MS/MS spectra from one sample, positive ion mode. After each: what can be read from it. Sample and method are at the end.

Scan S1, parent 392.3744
89.060 ... 100
149.023 ... 78
133.086 ... 37
150.027 ... 26
195.122 ... 25
151.096 ... 21 "C6H15O4+"
85.102 ... 17 "C6H13+"
329.177 ... 14
90.063 ... 9
95.086 ... 7 "C7H11+"
347.188 ... 7
167.034 ... 7
107.071 ... 7 "C4H11O3+"
97.102 ... 7 "C7H13+"
347.316 ... 6 "C20H43O4+"
269.249 ... 6
377.326 ... 6
177.113 ... 6
83.086 ... 6 "C6H11+"
87.045 ... 5 "C4H7O2+"
81.071 ... 4
151.030 ... 4
134.091 ... 4
Assignment: Likely formula C22H46O4 ([M+NH4]+, ion C22H50NO4+). Elutes at 356 s.
Possible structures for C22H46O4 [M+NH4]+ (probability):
2-[2-(2-hexadecoxyethoxy)ethoxy]ethanol, CCCCCCCCCCCCCCCCOCCOCCOCCO 0.41
other 0.59

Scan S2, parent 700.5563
89.060 ... 100 "C4H9O2+"
133.086 ... 59 "C6H13O3+"
177.112 ... 20 "C8H17O4+"
85.102 ... 18 "C6H13+"
117.091 ... 10 "C6H13O2+"
87.044 ... 8 "C4H7O2+"
97.102 ... 8 "C7H13+"
313.309 ... 5 "C20H41O2+"
83.086 ... 5 "C6H11+"
90.063 ... 5
131.070 ... 4 "C6H11O3+"
683.529 ... 4 "C36H75O11+"
221.138 ... 4 "C10H21O5+"
Assignment: [M+NH4]+ of C36H74O11; a weak lead is CCCCCCCCCCCCCCCCOCCOCCOCCOCCOCCOCCOCCOCCOCCOCCO or something close to it. Likely class: Organooxygen compounds. Elutes at 358 s.
Possible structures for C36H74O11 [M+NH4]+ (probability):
CCCCCCCCCCCCCCCCOCCOCCOCCOCCOCCOCCOCCOCCOCCOCCO 0.51
other 0.49

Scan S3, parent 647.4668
647.470 ... 100 "precursor"
89.060 ... 11 "C4H9O2+"
97.102 ... 6 "C7H13+"
227.127 ... 6 "C12H19O4+"
133.086 ... 6 "C6H13O3+"
109.101 ... 5 "C8H13+"
95.086 ... 5 "C7H11+"
213.112 ... 5 "C11H17O4+"
83.086 ... 4 "C6H11+"
125.096 ... 4
483.368 ... 4
85.076 ... 4
484.370 ... 4
123.117 ... 3 "C9H15+"
189.114 ... 3
117.091 ... 3 "C6H13O2+"
87.044 ... 3 "C4H7O2+"
107.086 ... 3 "C8H11+"
135.117 ... 3 "C10H15+"
85.102 ... 3 "C6H13+"
121.101 ... 3 "C9H13+"
81.070 ... 3 "C6H9+"
101.060 ... 3 "C5H9O2+"
185.081 ... 2 "C9H13O4+"
111.081 ... 2 "C7H11O+"
175.098 ... 2
177.114 ... 2
447.348 ... 2
137.132 ... 2 "C10H17+"
111.044 ... 2 "C6H7O2+"
93.070 ... 2 "C7H9+"
110.073 ... 2
147.118 ... 2
115.077 ... 2
214.118 ... 2
112.088 ... 2
Assignment: Ion formula probably C33H68NaO10+. Another ion of the same compound would help confirm this. Elutes at 352 s.

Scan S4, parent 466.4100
89.060 ... 100
133.086 ... 59
239.149 ... 28 "C10H23O6+"
449.384 ... 22 "C25H53O6+"
85.102 ... 16 "C6H13+"
177.112 ... 12
450.387 ... 8
97.102 ... 5 "C7H13+"
90.063 ... 5
151.096 ... 5 "C6H15O4+"
195.123 ... 4 "C8H19O5+"
Assignment: [M+NH4]+ of C25H52O6; a weak lead is CCCCCCCCCCCCCCCOCCOCCOCCOCCOCCO or something close to it. Likely class: Organooxygen compounds. Elutes at 354 s.
Possible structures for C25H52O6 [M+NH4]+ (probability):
CCCCCCCCCCCCCCCOCCOCCOCCOCCOCCO 0.54
other 0.46

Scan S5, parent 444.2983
89.060 ... 100 "C4H9O2+"
151.096 ... 92 "C6H15O4+"
347.315 ... 68 "C20H43O4+"
133.086 ... 32 "C6H13O3+"
348.318 ... 19
85.102 ... 15 "C6H13+"
152.100 ... 7
107.071 ... 6 "C4H11O3+"
90.063 ... 5
Assignment: Likely 2-[2-(2-tetradecoxyethoxy)ethoxy]ethyl hydrogen sulfate, CCCCCCCCCCCCCCOCCOCCOCCOS(=O)(=O)O or a close isomer (C20H42O7S, [M+NH4]+). Likely class: Organic sulfuric acids and derivatives. Elutes at 355 s.
Possible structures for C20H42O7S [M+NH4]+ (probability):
2-[2-(2-tetradecoxyethoxy)ethoxy]ethyl hydrogen sulfate, CCCCCCCCCCCCCCOCCOCCOCCOS(=O)(=O)O 0.72
other 0.28

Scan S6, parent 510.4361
89.060 ... 100
133.086 ... 56
283.175 ... 17 "C12H27O7+"
177.112 ... 17
85.102 ... 16 "C6H13+"
493.409 ... 15 "C27H57O7+"
494.413 ... 6
97.102 ... 5 "C7H13+"
299.294 ... 4
90.063 ... 4
Assignment: [M+NH4]+ of C27H56O7; a weak lead is CCCCCCCCCCCCCCCOCCOCCOCCOCCOCCOCCO or something close to it. Likely class: Organooxygen compounds. Elutes at 354 s.
Possible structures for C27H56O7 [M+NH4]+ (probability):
CCCCCCCCCCCCCCCOCCOCCOCCOCCOCCOCCO 0.51
other 0.49

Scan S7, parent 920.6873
89.060 ... 100 "C4H9O2+"
133.086 ... 52 "C6H13O3+"
85.102 ... 18 "C6H13+"
87.045 ... 16 "C4H7O2+"
177.112 ... 16 "C8H17O4+"
117.091 ... 13 "C6H13O2+"
97.102 ... 6 "C7H13+"
131.070 ... 5 "C6H11O3+"
83.086 ... 5 "C6H11+"
447.346 ... 4 "C28H47O4+"
90.063 ... 4
Assignment: [M+NH4]+ of C46H94O16; a weak lead is CCCCCCCCCCCCCCCCOCCOCCOCCOCCOCCOCCOCCOCCOCCOCCOCCOCCOCCOCCOCCO or something close to it. Likely class: Organooxygen compounds. Elutes at 357 s.
Possible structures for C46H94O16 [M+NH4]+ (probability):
CCCCCCCCCCCCCCCCOCCOCCOCCOCCOCCOCCOCCOCCOCCOCCOCCOCCOCCOCCOCCO 0.37
other 0.63

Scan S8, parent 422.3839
89.060 ... 100
133.086 ... 45
195.123 ... 44 "C8H19O5+"
405.357 ... 28 "C23H49O5+"
85.102 ... 18 "C6H13+"
177.112 ... 10
406.360 ... 9
107.071 ... 8 "C4H11O3+"
151.096 ... 7 "C6H15O4+"
90.063 ... 5
97.102 ... 5 "C7H13+"
196.126 ... 4
Assignment: [M+NH4]+ of C23H48O5; a weak lead is 2-[2-[2-(2-pentadecoxyethoxy)ethoxy]ethoxy]ethanol, CCCCCCCCCCCCCCCOCCOCCOCCOCCO or something close to it. Elutes at 354 s.
Possible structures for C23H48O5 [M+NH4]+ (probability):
2-[2-[2-(2-pentadecoxyethoxy)ethoxy]ethoxy]ethanol, CCCCCCCCCCCCCCCOCCOCCOCCOCCO 0.53
other 0.47

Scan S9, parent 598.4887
89.060 ... 100
133.086 ... 59
177.112 ... 20
85.102 ... 17 "C6H13+"
581.462 ... 8 "C31H65O9+"
371.228 ... 7 "C16H35O9+"
117.091 ... 6 "C6H13O2+"
101.060 ... 6 "C5H9O2+"
299.294 ... 5 "C19H39O2+"
97.102 ... 5 "C7H13+"
87.045 ... 5 "C4H7O2+"
90.063 ... 4
Assignment: [M+NH4]+ of C31H64O9; a weak lead is CCCCCCCCCCCCCCCOCCOCCOCCOCCOCCOCCOCCOCCO or something close to it. Elutes at 353 s.
Possible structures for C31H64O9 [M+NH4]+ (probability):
CCCCCCCCCCCCCCCOCCOCCOCCOCCOCCOCCOCCOCCO 0.68
other 0.32

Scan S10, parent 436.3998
89.060 ... 100
133.086 ... 50
391.341 ... 36 "C22H47O5+"
195.123 ... 31 "C8H19O5+"
85.102 ... 20 "C6H13+"
392.345 ... 13
177.112 ... 12
269.247 ... 10
90.064 ... 9
239.148 ... 8
436.399 ... 7 "precursor"
97.102 ... 7 "C7H13+"
107.070 ... 6 "C4H11O3+"
151.096 ... 5 "C6H15O4+"
421.353 ... 5
134.089 ... 5
95.086 ... 5 "C7H11+"
87.045 ... 4 "C4H7O2+"
83.086 ... 4 "C6H11+"
196.126 ... 4
Assignment: [M+NH4]+ of C24H50O5; a weak lead is 2-[2-[2-(2-hexadecoxyethoxy)ethoxy]ethoxy]ethanol, CCCCCCCCCCCCCCCCOCCOCCOCCOCCO or something close to it. Elutes at 358 s.
Possible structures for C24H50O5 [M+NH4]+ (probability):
2-[2-[2-(2-hexadecoxyethoxy)ethoxy]ethoxy]ethanol, CCCCCCCCCCCCCCCCOCCOCCOCCOCCO 0.51
other 0.49

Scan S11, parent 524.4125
89.060 ... 100
133.086 ... 55
87.045 ... 31 "C4H7O2+"
103.039 ... 30 "C4H7O3+"
85.102 ... 27 "C6H13+"
177.112 ... 20
97.102 ... 14 "C7H13+"
283.175 ... 12 "C12H27O7+"
83.086 ... 11 "C6H11+"
95.086 ... 10 "C7H11+"
103.076 ... 10 "C5H11O2+"
479.394 ... 9 "C26H55O7+"
109.101 ... 8 "C8H13+"
447.346 ... 8
131.070 ... 7 "C6H11O3+"
123.117 ... 7 "C9H15+"
135.117 ... 7 "C10H15+"
81.070 ... 6 "C6H9+"
121.101 ... 6 "C9H13+"
107.086 ... 6 "C8H11+"
111.117 ... 6 "C8H15+"
137.132 ... 5 "C10H17+"
93.070 ... 5 "C7H9+"
117.091 ... 5 "C6H13O2+"
147.101 ... 5 "C7H15O3+"
297.153 ... 5 "C12H25O8+"
129.093 ... 4
227.201 ... 4 "C14H27O2+"
90.063 ... 4
Assignment: Ion formula probably C27H58NO8+. Another ion of the same compound would help confirm this. Elutes at 352 s.

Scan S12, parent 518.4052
227.128 ... 100 "C12H19O4+"
483.368 ... 68 "C28H51O6+"
313.273 ... 64 "C19H37O3+"
245.138 ... 56 "C12H21O5+"
125.096 ... 50
189.112 ... 48 "C9H17O4+"
97.102 ... 38 "C7H13+"
484.371 ... 28
314.277 ... 16
83.086 ... 16 "C6H11+"
228.131 ... 16
95.086 ... 15 "C7H11+"
171.101 ... 12 "C9H15O3+"
81.070 ... 12 "C6H9+"
109.101 ... 12 "C8H13+"
107.086 ... 10 "C8H11+"
85.102 ... 10 "C6H13+"
246.142 ... 9
309.279 ... 7 "C20H37O2+"
215.127 ... 7 "C11H19O4+"
123.117 ... 7 "C9H15+"
190.115 ... 6
375.219 ... 6
126.100 ... 5
135.080 ... 5 "C9H11O+"
239.236 ... 5 "C16H31O+"
89.060 ... 5
153.091 ... 4 "C9H13O2+"
485.375 ... 4
185.117 ... 4 "C10H17O3+"
Assignment: Ion formula probably C28H56NO7+. Elutes at 351 s.

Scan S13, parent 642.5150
89.060 ... 100 "C4H9O2+"
133.086 ... 59 "C6H13O3+"
177.112 ... 19 "C8H17O4+"
85.102 ... 17 "C6H13+"
117.091 ... 7 "C6H13O2+"
87.045 ... 6 "C4H7O2+"
97.102 ... 6 "C7H13+"
625.488 ... 5 "C33H69O10+"
299.294 ... 5 "C19H39O2+"
415.253 ... 5 "C18H39O10+"
90.063 ... 5
83.086 ... 4 "C6H11+"
134.089 ... 4
Assignment: [M+NH4]+ of C33H68O10; a weak lead is CCCCCCCCCCCCCCCOCCOCCOCCOCCOCCOCCOCCOCCOCCO or something close to it. Likely class: Organooxygen compounds. Elutes at 352 s.
Possible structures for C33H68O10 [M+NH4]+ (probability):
CCCCCCCCCCCCCCCOCCOCCOCCOCCOCCOCCOCCOCCOCCO 0.52
other 0.48

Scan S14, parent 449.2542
369.297 ... 100 "C20H42NaO4+"
370.300 ... 26
87.045 ... 13 "C4H7O2+"
89.060 ... 7 "C4H9O2+"
369.254 ... 4
Assignment: Likely 2-[2-(2-tetradecoxyethoxy)ethoxy]ethyl hydrogen sulfate, CCCCCCCCCCCCCCOCCOCCOCCOS(=O)(=O)O or a close isomer (C20H42O7S, [M+Na]+). Likely class: Organic sulfuric acids and derivatives. Elutes at 356 s.
Possible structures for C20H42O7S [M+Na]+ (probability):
2-[2-(2-tetradecoxyethoxy)ethoxy]ethyl hydrogen sulfate, CCCCCCCCCCCCCCOCCOCCOCCOS(=O)(=O)O 0.77
other 0.23

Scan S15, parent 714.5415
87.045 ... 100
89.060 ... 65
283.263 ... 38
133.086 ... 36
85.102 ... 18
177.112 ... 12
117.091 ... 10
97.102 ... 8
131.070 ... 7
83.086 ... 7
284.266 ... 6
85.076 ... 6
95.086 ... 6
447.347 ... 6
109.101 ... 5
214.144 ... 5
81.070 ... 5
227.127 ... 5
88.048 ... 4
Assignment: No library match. Formula: undetermined. Small ions: 133.086 C6H13O3+, 131.070 C6H11O3+, 117.091 C6H13O2+, 109.101 C8H13+, 97.102 C7H13+, 95.086 C7H11+, 89.060 C4H9O2+, 87.045 C4H7O2+, 85.102 C6H13+, 85.076 C4H9N2+, 83.086 C6H11+. Commonly read as 133.086 (polyethylene glycol unit), 89.060 (polyethylene glycol unit), though other structures fit. Elutes at 352 s.

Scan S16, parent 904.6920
173.154 ... 100 "C10H21O2+"
115.112 ... 62 "C7H15O+"
117.091 ... 41 "C6H13O2+"
231.195 ... 11 "C13H27O3+"
174.157 ... 11
447.346 ... 10 "C28H47O4+"
101.096 ... 10 "C6H13O+"
175.133 ... 8 "C9H19O3+"
89.060 ... 7 "C4H9O2+"
116.115 ... 5
115.076 ... 5 "C6H11O2+"
87.044 ... 5 "C4H7O2+"
97.102 ... 5 "C7H13+"
Assignment: Ion formula probably C46H98NO15+. Likely class: Organooxygen compounds. Elutes at 355 s.
Possible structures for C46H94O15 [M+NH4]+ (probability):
CCCCOCC(C)OCC(C)OCC(C)OCC(C)OCC(C)OCC(C)OCC(C)OCC(C)OCC(C)OCC(C)OCC(C)OCC(C)OCC(C)OCC(C)O 0.43
CCCCOC(C)COC(C)COC(C)COC(C)COC(C)COC(C)COC(C)COC(C)COC(C)COC(C)COC(C)COC(C)COC(C)COC(C)CO 0.09
other 0.48

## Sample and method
Listed for the study as a whole: Homo sapiens, environmental samples
Instrument: Orbitrap (Q-Exactive)
Study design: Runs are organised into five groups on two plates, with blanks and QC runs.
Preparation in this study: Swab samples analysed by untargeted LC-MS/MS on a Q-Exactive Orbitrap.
This injection: material: swab
Accession: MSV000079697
